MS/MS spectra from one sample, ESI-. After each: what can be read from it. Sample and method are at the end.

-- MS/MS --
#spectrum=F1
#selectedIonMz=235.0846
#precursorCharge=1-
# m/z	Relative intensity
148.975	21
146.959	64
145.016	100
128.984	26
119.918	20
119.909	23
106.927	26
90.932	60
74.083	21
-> Reads as inorganic or metal-containing ion. This scan alone may not settle the call. tR 1484 s. Energy setting: 21.5.

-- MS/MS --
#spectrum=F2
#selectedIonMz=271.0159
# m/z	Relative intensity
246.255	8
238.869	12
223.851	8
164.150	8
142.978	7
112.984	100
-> Reads as inorganic or metal-containing ion. tR 1484 s. Energy setting: 21.5.

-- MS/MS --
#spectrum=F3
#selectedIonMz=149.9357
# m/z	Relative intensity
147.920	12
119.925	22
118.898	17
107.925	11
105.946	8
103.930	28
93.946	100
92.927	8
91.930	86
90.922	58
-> Reads as inorganic or metal-containing ion. tR 1485 s. Energy setting: 21.5.

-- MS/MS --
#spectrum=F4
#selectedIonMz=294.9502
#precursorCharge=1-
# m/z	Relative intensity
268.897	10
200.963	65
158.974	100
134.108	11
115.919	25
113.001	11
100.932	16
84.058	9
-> Reads as inorganic or metal-containing ion. tR 1485 s. Energy setting: 21.5.

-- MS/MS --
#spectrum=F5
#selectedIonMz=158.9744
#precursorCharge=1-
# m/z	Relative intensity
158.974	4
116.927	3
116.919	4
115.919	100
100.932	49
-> Reads as inorganic or metal-containing ion. tR 1486 s. Energy setting: 21.5.

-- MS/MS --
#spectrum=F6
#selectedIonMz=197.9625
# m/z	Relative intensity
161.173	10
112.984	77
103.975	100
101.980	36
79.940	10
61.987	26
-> Reads as inorganic or metal-containing ion. tR 1486 s. Energy setting: 21.5.

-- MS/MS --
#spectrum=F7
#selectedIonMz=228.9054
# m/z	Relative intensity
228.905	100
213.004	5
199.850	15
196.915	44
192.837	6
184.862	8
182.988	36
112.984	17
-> Reads as inorganic or metal-containing ion. tR 1487 s. Energy setting: 21.5.

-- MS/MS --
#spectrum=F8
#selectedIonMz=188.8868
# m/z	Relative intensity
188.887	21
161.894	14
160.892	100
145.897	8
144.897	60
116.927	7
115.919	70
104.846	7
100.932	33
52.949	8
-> Reads as inorganic or metal-containing ion. tR 1487 s. Energy setting: 21.5.

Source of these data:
Species: Solanum lycopersicum
Mass spectrometer: Thermo Q Exactive Plus Orbitrap
Strain: Moneymaker
Method: C30 reversed phase, negative mode
Treatment: control (no waterlogging)
Extract: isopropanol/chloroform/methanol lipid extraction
Material: roots
Sample: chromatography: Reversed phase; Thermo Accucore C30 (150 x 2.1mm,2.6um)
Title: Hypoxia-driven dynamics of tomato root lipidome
